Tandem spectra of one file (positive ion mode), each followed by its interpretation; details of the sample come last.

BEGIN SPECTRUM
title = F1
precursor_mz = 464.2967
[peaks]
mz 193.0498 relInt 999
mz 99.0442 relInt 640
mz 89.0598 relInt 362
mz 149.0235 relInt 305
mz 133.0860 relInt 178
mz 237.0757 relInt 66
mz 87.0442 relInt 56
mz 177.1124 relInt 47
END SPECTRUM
Low-mass fragments fit 133.0860 C6H13O3+, 99.0442 C5H7O2+, 89.0598 C4H9O2+, 87.0442 C4H7O2+. Possible markers: 133.0860 (polyethylene glycol unit), 89.0598 (polyethylene glycol unit). Retention time: 7.4 min.

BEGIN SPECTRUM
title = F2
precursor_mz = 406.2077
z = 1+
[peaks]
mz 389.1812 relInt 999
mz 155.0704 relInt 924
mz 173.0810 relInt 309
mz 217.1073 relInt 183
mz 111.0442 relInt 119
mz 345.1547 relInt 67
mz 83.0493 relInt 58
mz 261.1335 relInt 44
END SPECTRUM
[M+NH4]+ of C18H28O9; best candidate, uncertain: 1,4,7,14,17-pentaoxacyclotricosane-8,13,18,23-tetrone, O=C1CCCCC(=O)OCCOC(=O)CCCCC(=O)OCCOCCO1. Likely class: Carboxylic acids and derivatives. Estimated probability 0.64. Retention time: 7.6 min.
Possible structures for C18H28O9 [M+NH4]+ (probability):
  1,4,7,14,17-pentaoxacyclotricosane-8,13,18,23-tetrone, O=C1CCCCC(=O)OCCOC(=O)CCCCC(=O)OCCOCCO1: 64%
  none of these: 36%
Peak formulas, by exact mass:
  389.1812: C18H29O9+
  345.1547: C16H25O8+
  261.1335: C12H21O6+
  217.1073: C10H17O5+
  173.0810: C8H13O4+
  155.0704: C8H11O3+
  111.0442: C6H7O2+
  83.0493: C5H7O+

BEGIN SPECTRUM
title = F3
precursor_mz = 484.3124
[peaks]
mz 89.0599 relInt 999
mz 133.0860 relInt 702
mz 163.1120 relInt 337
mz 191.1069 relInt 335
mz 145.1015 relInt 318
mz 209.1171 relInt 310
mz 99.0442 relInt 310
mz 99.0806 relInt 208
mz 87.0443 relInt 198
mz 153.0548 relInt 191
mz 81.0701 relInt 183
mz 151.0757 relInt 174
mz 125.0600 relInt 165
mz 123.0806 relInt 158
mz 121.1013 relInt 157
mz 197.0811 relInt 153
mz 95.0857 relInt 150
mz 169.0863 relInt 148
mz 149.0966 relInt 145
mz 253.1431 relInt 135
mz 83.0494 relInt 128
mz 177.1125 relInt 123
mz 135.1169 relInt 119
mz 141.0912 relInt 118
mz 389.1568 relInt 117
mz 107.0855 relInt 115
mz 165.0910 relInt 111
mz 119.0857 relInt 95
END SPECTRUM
C22H46NO10+; most likely C22H42O10 as [M+NH4]+. No structure assigned. Estimated probability 0.80. Retention time: 7.4 min.
Peak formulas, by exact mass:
  253.1431: C14H21O4+
  209.1171: C12H17O3+
  197.0811: C10H13O4+
  191.1069: C12H15O2+
  177.1125: C8H17O4+
  169.0863: C9H13O3+
  165.0910: C10H13O2+
  163.1120: C11H15O+
  153.0548: C8H9O3+
  151.0757: C9H11O2+
  149.0966: C10H13O+
  145.1015: C11H13+
  141.0912: C8H13O2+
  135.1169: C10H15+
  133.0860: C6H13O3+
  125.0600: C7H9O2+
  123.0806: C8H11O+
  121.1013: C9H13+
  119.0857: C9H11+
  107.0855: C8H11+
  99.0806: C6H11O+
  99.0442: C5H7O2+
  95.0857: C7H11+
  89.0599: C4H9O2+
  87.0443: C4H7O2+
  83.0494: C5H7O+
  81.0701: C6H9+

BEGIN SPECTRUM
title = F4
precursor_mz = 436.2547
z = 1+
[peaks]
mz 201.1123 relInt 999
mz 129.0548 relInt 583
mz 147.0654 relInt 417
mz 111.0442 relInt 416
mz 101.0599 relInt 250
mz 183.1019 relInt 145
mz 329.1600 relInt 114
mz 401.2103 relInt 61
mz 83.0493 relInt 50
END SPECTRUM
[M+NH4]+ of C20H34O9; best candidate, uncertain: (AA-BD)2 linear, O=C(O)CCCCC(=O)OCCCCOC(=O)CCCCC(=O)OCCCCO. Likely class: Hydroxy acids and derivatives. Estimated probability 0.61. Retention time: 7.5 min.
Possible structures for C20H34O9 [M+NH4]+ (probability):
  (AA-BD)2 linear, O=C(O)CCCCC(=O)OCCCCOC(=O)CCCCC(=O)OCCCCO: 61%
  none of these: 39%
Peak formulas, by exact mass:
  201.1123: C10H17O4+
  183.1019: C10H15O3+
  147.0654: C6H11O4+
  129.0548: C6H9O3+
  111.0442: C6H7O2+
  101.0599: C5H9O2+
  83.0493: C5H7O+

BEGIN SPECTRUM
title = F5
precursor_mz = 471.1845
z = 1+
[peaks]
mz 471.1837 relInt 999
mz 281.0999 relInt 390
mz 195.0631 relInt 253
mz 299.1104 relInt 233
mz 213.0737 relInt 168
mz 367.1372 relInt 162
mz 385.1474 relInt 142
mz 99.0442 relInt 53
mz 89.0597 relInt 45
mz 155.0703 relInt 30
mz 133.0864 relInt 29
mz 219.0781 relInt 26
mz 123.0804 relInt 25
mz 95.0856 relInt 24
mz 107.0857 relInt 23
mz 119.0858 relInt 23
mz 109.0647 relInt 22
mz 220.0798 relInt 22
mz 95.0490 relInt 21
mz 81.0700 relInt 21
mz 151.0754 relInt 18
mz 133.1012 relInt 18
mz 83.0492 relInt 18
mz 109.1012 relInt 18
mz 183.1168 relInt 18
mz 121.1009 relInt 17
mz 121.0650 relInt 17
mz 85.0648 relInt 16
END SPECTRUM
[M+Na]+ of C20H32O11, probably CC(O)CC(=O)OC(C)CC(=O)OC(C)CC(=O)OC(C)CC(=O)OC(C)CC(=O)O. Likely class: Carboxylic acids and derivatives. Estimated probability 0.75. Retention time: 7.4 min.
Possible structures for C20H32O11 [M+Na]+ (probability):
  CC(O)CC(=O)OC(C)CC(=O)OC(C)CC(=O)OC(C)CC(=O)OC(C)CC(=O)O: 75%
  none of these: 25%
Peak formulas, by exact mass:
  471.1837: C20H32NaO11+ (precursor)
  385.1474: C16H26NaO9+
  367.1372: C16H24NaO8+
  299.1104: C12H20NaO7+
  281.0999: C12H18NaO6+
  213.0737: C8H14NaO5+
  195.0631: C8H12NaO4+
  183.1168: C14H15+
  155.0703: C8H11O3+
  151.0754: C9H11O2+
  133.1012: C10H13+
  133.0864: C6H13O3+
  123.0804: C8H11O+
  121.1009: C9H13+
  121.0650: C8H9O+
  119.0858: C9H11+
  109.1012: C8H13+
  109.0647: C7H9O+
  107.0857: C8H11+
  99.0442: C5H7O2+
  95.0856: C7H11+
  95.0490: C6H7O+
  89.0597: C4H9O2+
  85.0648: C5H9O+
  83.0492: C5H7O+
  81.0700: C6H9+

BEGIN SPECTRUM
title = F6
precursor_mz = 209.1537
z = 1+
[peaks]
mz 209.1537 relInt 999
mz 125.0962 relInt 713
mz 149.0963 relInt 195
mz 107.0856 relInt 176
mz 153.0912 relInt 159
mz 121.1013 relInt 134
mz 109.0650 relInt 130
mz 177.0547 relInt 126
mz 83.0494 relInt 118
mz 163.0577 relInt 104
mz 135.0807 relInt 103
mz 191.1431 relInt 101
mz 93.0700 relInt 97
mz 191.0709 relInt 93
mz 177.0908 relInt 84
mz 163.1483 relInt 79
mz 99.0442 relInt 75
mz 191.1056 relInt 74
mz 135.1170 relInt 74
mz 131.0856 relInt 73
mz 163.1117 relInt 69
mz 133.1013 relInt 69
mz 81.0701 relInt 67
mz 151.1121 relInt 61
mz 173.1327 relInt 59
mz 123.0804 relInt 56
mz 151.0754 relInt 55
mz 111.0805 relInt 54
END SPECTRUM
C13H21O2+; most likely C13H20O2 as [M+H]+. No structure assigned. Estimated probability 0.76. Retention time: 7.3 min.
Peak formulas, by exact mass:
  209.1537: C13H21O2+ (precursor)
  191.1431: C13H19O+
  173.1327: C13H17+
  163.1483: C12H19+
  163.1117: C11H15O+
  153.0912: C9H13O2+
  151.1121: C10H15O+
  151.0754: C9H11O2+
  149.0963: C10H13O+
  135.1170: C10H15+
  135.0807: C9H11O+
  133.1013: C10H13+
  131.0856: C10H11+
  125.0962: C8H13O+
  123.0804: C8H11O+
  121.1013: C9H13+
  111.0805: C7H11O+
  109.0650: C7H9O+
  107.0856: C8H11+
  99.0442: C5H7O2+
  93.0700: C7H9+
  83.0494: C5H7O+
  81.0701: C6H9+

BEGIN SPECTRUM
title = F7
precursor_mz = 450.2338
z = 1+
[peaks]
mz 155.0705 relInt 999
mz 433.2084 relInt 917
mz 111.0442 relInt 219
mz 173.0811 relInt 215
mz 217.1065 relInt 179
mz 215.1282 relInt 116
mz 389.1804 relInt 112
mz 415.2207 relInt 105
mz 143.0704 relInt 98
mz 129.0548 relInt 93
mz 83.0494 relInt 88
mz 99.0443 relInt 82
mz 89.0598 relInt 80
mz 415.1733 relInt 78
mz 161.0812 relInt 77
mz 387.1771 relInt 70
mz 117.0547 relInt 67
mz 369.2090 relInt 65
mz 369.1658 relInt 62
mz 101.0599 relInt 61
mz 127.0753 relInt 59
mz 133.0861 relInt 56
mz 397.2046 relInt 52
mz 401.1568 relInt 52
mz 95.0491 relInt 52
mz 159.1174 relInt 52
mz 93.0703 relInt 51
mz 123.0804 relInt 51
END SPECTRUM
[M+NH4]+ of C20H32O10; a weak lead is 1,4,7,14,17,20-hexaoxacyclohexacosane-8,13,21,26-tetrone, O=C1CCCCC(=O)OCCOCCOC(=O)CCCCC(=O)OCCOCCO1 or something close to it. Likely class: Carboxylic acids and derivatives. Estimated probability 0.51. Retention time: 7.7 min.
Possible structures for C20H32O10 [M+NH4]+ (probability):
  1,4,7,14,17,20-hexaoxacyclohexacosane-8,13,21,26-tetrone, O=C1CCCCC(=O)OCCOCCOC(=O)CCCCC(=O)OCCOCCO1: 33%
  none of these: 67%
Peak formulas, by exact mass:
  433.2084: C20H33O10+
  415.2207: C20H33NO8+•
  389.1804: C18H29O9+
  217.1065: C10H17O5+
  215.1282: C11H19O4+
  173.0811: C8H13O4+
  161.0812: C7H13O4+
  159.1174: C12H15+
  155.0705: C8H11O3+
  143.0704: C7H11O3+
  133.0861: C6H13O3+
  129.0548: C6H9O3+
  127.0753: C7H11O2+
  123.0804: C8H11O+
  117.0547: C5H9O3+
  111.0442: C6H7O2+
  101.0599: C5H9O2+
  99.0443: C5H7O2+
  95.0491: C6H7O+
  93.0703: C7H9+
  89.0598: C4H9O2+
  83.0494: C5H7O+

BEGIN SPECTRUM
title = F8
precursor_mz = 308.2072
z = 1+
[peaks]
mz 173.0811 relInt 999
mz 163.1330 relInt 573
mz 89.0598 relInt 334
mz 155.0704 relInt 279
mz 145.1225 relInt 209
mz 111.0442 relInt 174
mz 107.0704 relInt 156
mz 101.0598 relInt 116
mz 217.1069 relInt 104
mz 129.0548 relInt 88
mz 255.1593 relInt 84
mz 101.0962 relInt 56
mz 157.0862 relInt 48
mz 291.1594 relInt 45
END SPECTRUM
Ion formula C14H30NO6+; adduct and structure open. Estimated probability 1.00. Retention time: 7.7 min.
Peak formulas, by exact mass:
  255.1593: C14H23O4+
  163.1330: C8H19O3+
  157.0862: C8H13O3+
  155.0704: C8H11O3+
  145.1225: C8H17O2+
  129.0548: C6H9O3+
  111.0442: C6H7O2+
  107.0704: C4H11O3+
  101.0962: C6H13O+
  101.0598: C5H9O2+
  89.0598: C4H9O2+

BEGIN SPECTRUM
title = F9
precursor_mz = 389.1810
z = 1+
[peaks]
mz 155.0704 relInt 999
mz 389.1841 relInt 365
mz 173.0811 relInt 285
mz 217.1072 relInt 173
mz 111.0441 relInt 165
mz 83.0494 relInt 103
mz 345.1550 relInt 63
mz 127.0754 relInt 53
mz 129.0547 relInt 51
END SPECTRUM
[M+H]+ of C18H28O9; best candidate, uncertain: 1,4,7,14,17-pentaoxacyclotricosane-8,13,18,23-tetrone, O=C1CCCCC(=O)OCCOC(=O)CCCCC(=O)OCCOCCO1. Estimated probability 0.64. Retention time: 7.6 min.
Possible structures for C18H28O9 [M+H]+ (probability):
  1,4,7,14,17-pentaoxacyclotricosane-8,13,18,23-tetrone, O=C1CCCCC(=O)OCCOC(=O)CCCCC(=O)OCCOCCO1: 64%
  none of these: 36%
Peak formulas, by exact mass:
  389.1841: C18H29O9+ (precursor)
  345.1550: C16H25O8+
  217.1072: C10H17O5+
  173.0811: C8H13O4+
  155.0704: C8H11O3+
  129.0547: C6H9O3+
  127.0754: C7H11O2+
  111.0441: C6H7O2+
  83.0494: C5H7O+

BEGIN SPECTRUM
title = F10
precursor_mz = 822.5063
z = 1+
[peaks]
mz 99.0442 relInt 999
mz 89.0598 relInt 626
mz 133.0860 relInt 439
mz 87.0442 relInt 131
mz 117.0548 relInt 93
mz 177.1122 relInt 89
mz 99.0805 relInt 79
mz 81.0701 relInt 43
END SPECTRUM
C37H76NO18+; most likely C37H72O18 as [M+NH4]+. No structure assigned. Estimated probability 0.90. Retention time: 7.3 min.
Peak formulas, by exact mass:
  177.1122: C8H17O4+
  133.0860: C6H13O3+
  117.0548: C5H9O3+
  99.0805: C6H11O+
  99.0442: C5H7O2+
  89.0598: C4H9O2+
  87.0442: C4H7O2+
  81.0701: C6H9+

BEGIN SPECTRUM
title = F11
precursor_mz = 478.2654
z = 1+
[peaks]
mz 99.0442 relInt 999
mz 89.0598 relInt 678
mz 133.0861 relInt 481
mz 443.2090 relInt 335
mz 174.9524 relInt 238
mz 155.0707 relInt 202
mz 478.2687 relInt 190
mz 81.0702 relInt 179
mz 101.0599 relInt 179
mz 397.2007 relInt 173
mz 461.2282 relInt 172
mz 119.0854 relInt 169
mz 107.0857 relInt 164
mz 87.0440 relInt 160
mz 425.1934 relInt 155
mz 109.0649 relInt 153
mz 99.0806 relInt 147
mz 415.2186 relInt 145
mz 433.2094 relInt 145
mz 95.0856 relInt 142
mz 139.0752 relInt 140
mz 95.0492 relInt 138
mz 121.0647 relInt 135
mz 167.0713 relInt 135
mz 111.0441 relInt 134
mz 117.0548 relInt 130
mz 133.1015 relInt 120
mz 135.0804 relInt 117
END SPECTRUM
C22H40NO10+; most likely C22H36O10 as [M+NH4]+. No structure assigned. A better scan would help confirm this. Estimated probability 0.77. Retention time: 7.6 min.
Peak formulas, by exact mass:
  478.2687: C22H40NO10+ (precursor)
  167.0713: C9H11O3+
  155.0707: C8H11O3+
  139.0752: C8H11O2+
  135.0804: C9H11O+
  133.1015: C10H13+
  133.0861: C6H13O3+
  121.0647: C8H9O+
  119.0854: C9H11+
  117.0548: C5H9O3+
  111.0441: C6H7O2+
  109.0649: C7H9O+
  107.0857: C8H11+
  101.0599: C5H9O2+
  99.0806: C6H11O+
  99.0442: C5H7O2+
  95.0856: C7H11+
  95.0492: C6H7O+
  89.0598: C4H9O2+
  87.0440: C4H7O2+
  81.0702: C6H9+

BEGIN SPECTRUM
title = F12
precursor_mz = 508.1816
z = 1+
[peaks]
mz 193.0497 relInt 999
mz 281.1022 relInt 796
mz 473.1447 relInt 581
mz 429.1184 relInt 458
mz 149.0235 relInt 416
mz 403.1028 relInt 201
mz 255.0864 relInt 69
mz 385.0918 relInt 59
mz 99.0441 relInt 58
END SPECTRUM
[M+NH4]+ of C24H26O11; a weak lead is O=C(OCCO)c1ccc(C(=O)OCCOC(=O)c2ccc(C(=O)OCCOCCO)cc2)cc1 or something close to it. Estimated probability 0.51. Retention time: 7.5 min.
Possible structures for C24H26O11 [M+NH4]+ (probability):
  O=C(OCCO)c1ccc(C(=O)OCCOC(=O)c2ccc(C(=O)OCCOCCO)cc2)cc1: 14%
  none of these: 86%
Peak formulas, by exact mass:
  473.1447: C24H25O10+
  429.1184: C22H21O9+
  403.1028: C20H19O9+
  281.1022: C14H17O6+
  255.0864: C12H15O6+
  193.0497: C10H9O4+
  149.0235: C8H5O3+
  99.0441: C5H7O2+

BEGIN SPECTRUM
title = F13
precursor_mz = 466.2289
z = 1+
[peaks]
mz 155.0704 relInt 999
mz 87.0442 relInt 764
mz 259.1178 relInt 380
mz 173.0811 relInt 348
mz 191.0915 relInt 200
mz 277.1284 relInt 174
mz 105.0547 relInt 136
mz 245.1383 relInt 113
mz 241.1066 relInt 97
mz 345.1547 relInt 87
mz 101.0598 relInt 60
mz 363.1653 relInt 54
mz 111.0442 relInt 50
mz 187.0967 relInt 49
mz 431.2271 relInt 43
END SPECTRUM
[M+NH4]+ of C20H32O11, probably CC(O)CC(=O)OC(C)CC(=O)OC(C)CC(=O)OC(C)CC(=O)OC(C)CC(=O)O. Likely class: Carboxylic acids and derivatives. Estimated probability 0.73. Retention time: 7.3 min.
Possible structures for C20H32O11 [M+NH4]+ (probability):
  CC(O)CC(=O)OC(C)CC(=O)OC(C)CC(=O)OC(C)CC(=O)OC(C)CC(=O)O: 73%
  none of these: 27%
Peak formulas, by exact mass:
  363.1653: C16H27O9+
  345.1547: C16H25O8+
  277.1284: C12H21O7+
  259.1178: C12H19O6+
  245.1383: C12H21O5+
  241.1066: C12H17O5+
  191.0915: C8H15O5+
  187.0967: C9H15O4+
  173.0811: C8H13O4+
  155.0704: C8H11O3+
  111.0442: C6H7O2+
  105.0547: C4H9O3+
  101.0598: C5H9O2+
  87.0442: C4H7O2+

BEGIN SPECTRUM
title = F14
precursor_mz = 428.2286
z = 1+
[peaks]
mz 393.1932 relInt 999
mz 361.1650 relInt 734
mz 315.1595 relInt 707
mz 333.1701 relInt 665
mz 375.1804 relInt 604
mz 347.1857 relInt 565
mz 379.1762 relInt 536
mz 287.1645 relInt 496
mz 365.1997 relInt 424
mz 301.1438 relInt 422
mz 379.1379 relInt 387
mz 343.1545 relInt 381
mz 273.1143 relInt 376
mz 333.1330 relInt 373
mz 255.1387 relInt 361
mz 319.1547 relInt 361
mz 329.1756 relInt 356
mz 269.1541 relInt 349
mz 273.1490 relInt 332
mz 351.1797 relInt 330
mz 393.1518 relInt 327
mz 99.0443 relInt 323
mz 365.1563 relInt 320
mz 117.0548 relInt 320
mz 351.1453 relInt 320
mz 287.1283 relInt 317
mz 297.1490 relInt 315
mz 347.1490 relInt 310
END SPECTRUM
C21H34NO8+; most likely C21H30O8 as [M+NH4]+. No structure assigned. Estimated probability 0.96. Retention time: 7.6 min.
Peak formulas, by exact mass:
  379.1762: C20H27O7+
  375.1804: C21H27O6+
  361.1650: C20H25O6+
  351.1797: C19H27O6+
  351.1453: C18H23O7+
  347.1857: C20H27O5+
  347.1490: C19H23O6+
  343.1545: C20H23O5+
  333.1701: C19H25O5+
  333.1330: C18H21O6+
  329.1756: C20H25O4+
  319.1547: C18H23O5+
  315.1595: C19H23O4+
  301.1438: C18H21O4+
  297.1490: C19H21O3+
  287.1645: C18H23O3+
  269.1541: C18H21O2+
  117.0548: C5H9O3+
  99.0443: C5H7O2+

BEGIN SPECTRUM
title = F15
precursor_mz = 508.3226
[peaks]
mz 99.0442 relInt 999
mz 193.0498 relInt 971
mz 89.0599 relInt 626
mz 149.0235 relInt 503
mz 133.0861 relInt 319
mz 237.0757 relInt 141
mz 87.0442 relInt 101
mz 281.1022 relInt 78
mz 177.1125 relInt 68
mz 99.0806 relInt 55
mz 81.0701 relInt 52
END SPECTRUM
Low-mass fragments fit 133.0861 C6H13O3+, 99.0806 C6H11O+, 99.0442 C5H7O2+, 89.0599 C4H9O2+, 87.0442 C4H7O2+, 81.0701 C6H9+. Possible markers: 133.0861 (polyethylene glycol unit), 89.0599 (polyethylene glycol unit). Retention time: 7.4 min.

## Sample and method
Source given for the study: environmental samples
Acquired on: Q Exactive
Study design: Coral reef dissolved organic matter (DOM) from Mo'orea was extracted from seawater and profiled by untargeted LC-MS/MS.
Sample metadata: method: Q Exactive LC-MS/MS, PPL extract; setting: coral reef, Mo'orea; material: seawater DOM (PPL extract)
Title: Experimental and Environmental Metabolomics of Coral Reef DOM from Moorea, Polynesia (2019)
